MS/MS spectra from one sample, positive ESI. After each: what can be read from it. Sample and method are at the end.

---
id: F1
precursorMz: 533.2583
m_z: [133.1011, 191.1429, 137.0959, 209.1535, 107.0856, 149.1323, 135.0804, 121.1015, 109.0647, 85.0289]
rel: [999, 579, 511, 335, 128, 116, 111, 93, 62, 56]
ann: ["C10H13+", "C13H19O+", "C9H13O+", "C13H21O2+", "C8H11+", "C11H17+", "C9H11O+", "C9H13+", "C7H9O+", "C4H5O2+"]
-> [M+H]+ of C25H40O12; a weak lead is CC1=CC(=O)CC(C)(C)C1C=CC(C)OC1OC(CO)C(O)C(O)C1OC1OC(CO)C(O)C(O)C1O or something close to it. Likely class: Fatty Acyls. Collision energy 27.5.
Possible structures for C25H40O12 [M+H]+ (probability): CC1=CC(=O)CC(C)(C)C1C=CC(C)OC1OC(CO)C(O)C(O)C1OC1OC(CO)C(O)C(O)C1O (0.12); CC1=CC(=O)CC(C)(C)C1C=CC(C)OC1OC(COC2OC(CO)C(O)C(O)C2O)C(O)C(O)C1O (0.11); not listed (0.77)

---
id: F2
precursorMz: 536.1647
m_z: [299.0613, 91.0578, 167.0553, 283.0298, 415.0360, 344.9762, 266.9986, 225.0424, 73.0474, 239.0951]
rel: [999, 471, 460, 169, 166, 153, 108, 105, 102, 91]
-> Likely siloxane background ion. Collision energy 27.5.

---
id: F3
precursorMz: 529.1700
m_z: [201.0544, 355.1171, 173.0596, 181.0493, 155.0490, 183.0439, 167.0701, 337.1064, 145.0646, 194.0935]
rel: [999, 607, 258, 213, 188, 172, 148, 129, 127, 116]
ann: ["C12H9O3+", "C20H19O6+", "C11H9O2+", "C9H9O4+", "C11H7O+", "C12H7O2+", "C9H11O3+", "C20H17O5+", "C10H9O+", "C11H14O3+•"]
-> Best ion formula, uncertain: C27H29O11+. Collision energy 27.5.

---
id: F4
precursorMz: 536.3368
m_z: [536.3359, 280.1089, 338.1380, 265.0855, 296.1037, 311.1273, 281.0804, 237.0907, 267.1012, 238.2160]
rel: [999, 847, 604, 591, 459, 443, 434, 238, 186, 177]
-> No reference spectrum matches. Formula candidates: C33H46NO5+ (score 0.73, explains 95%). If C33H46NO5+: peaks explained: 338.1380 C20H20NO4+, 311.1273 C19H19O4+, 281.0804 C17H13O4+, 267.1012 C17H15O3+, 265.0855 C17H13O3+, 238.2160 C15H28NO+, 237.0907 C16H13O2+. Collision energy 27.5.

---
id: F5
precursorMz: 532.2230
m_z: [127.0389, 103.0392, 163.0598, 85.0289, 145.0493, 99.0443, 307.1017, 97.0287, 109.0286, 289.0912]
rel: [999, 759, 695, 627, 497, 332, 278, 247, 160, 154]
ann: ["C6H7O3+", "C4H7O3+", "C6H11O5+", "C4H5O2+", "C6H9O4+", "C5H7O2+", "C12H19O9+", "C5H5O2+", "C6H5O2+", "C12H17O8+"]
-> C20H38NO15+; most likely C20H34O15 as [M+NH4]+. No structure assigned. Collision energy 27.5.

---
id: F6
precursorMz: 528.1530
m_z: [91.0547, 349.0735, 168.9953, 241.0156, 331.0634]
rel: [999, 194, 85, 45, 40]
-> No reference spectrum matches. Formula candidates: C23H30NO11S+ (score 0.41, explains 96%). By mass alone: 91.0547 C7H7+. Collision energy 27.5.

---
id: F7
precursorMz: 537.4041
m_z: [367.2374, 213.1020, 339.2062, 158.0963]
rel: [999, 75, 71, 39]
ann: ["C23H31N2O2+", "C13H13N2O+", "C21H27N2O2+", null]
-> Best ion formula, uncertain: C34H53N2O3+. Collision energy 27.5.
Possible structures for C34H52N2O3 [M+H]+ (probability): CCCCn1c(=O)c(OCC(C)CCC)c(OCC=C(C)C)c2ccc(NCC=C(C)CCC=C(C)C)cc21 (0.34); not listed (0.66)

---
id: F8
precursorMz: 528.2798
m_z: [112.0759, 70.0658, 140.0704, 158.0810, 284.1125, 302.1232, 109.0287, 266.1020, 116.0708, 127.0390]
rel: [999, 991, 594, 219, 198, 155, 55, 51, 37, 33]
ann: ["C6H10NO+", "C4H8N+", "C7H10NO2+", "C7H12NO3+", "C13H18NO6+", "C13H20NO7+", "C6H5O2+", "C13H16NO5+", null, null]
-> Best ion formula, uncertain: C26H42NO10+. Collision energy 27.5.

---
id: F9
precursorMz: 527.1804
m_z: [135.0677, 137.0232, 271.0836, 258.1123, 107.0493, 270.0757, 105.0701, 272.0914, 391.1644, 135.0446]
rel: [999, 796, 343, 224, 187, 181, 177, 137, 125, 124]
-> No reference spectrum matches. Formula candidates: C30H27N2O7+ (score 0.27, explains 95%). By mass alone: 107.0493 C7H7O+, 105.0701 C8H9+. Collision energy 27.5.

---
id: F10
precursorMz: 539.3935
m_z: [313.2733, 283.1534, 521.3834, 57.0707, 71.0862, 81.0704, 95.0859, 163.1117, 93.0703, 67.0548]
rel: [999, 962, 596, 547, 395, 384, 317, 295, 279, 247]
ann: ["C19H37O3+", "C15H23O5+", "C31H53O6+", "C4H9+", "C5H11+", "C6H9+", "C7H11+", "C11H15O+", "C7H9+", "C5H7+"]
-> Best ion formula, uncertain: C31H55O7+. Collision energy 27.5.

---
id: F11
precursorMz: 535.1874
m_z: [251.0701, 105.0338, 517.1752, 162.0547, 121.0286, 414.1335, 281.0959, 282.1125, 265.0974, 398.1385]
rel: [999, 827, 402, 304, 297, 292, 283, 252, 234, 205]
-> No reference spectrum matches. Formula candidates: C32H27N2O6+ (score 0.21, explains 100%). Collision energy 27.5.

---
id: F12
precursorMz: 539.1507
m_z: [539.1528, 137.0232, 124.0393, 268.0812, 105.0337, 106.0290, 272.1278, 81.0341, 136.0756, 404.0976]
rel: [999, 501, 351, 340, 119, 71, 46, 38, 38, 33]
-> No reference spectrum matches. Formula candidates: C23H27N2O13+ (score 0.58, explains 100%). The first would be C23H26N2O13 as [M+H]+. If C23H27N2O13+: fragment formulas: 404.0976 C19H18NO9+, 272.1278 C16H18NO3+, 268.0812 C12H14NO6+, 137.0232 C7H5O3+, 136.0756 C8H10NO+, 124.0393 C6H6NO2+, 106.0290 C6H4NO+, 105.0337 C7H5O+, 81.0341 C5H5O+. Collision energy 27.5.

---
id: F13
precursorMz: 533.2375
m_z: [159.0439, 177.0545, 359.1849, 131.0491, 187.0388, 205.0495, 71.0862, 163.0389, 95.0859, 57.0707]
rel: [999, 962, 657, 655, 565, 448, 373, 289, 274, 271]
ann: ["C10H7O2+", "C10H9O3+", "C21H27O5+", "C9H7O+", "C11H7O3+", "C11H9O4+", "C5H11+", "C9H7O3+", "C7H11+", "C4H9+"]
-> Best ion formula, uncertain: C28H37O10+. Collision energy 27.5.

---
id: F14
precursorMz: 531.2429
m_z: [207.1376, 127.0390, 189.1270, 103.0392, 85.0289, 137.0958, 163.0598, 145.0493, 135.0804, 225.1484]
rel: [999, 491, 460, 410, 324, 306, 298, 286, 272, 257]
ann: ["C13H19O2+", "C6H7O3+", "C13H17O+", "C4H7O3+", "C4H5O2+", "C9H13O+", "C6H11O5+", "C6H9O4+", "C9H11O+", "C13H21O3+"]
-> C25H39O12+; most likely C25H38O12 as [M+H]+. No structure assigned. Collision energy 27.5.

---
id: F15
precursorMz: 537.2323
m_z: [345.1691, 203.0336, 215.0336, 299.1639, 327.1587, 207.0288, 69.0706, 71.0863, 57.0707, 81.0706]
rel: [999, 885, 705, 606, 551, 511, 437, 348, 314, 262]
ann: ["C20H25O5+", "C11H7O4+", "C12H7O4+", "C19H23O3+", "C20H23O4+", "C10H7O5+", "C5H9+", "C5H11+", "C4H9+", "C6H9+"]
-> Best ion formula, uncertain: C27H37O11+. Collision energy 27.5.

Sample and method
Organism listed for the study: Houttuynia cordata
Instrument: Q Exactive
Title: Reference metabolome of Houttuynia cordata, several tissues, redundant spectra removed
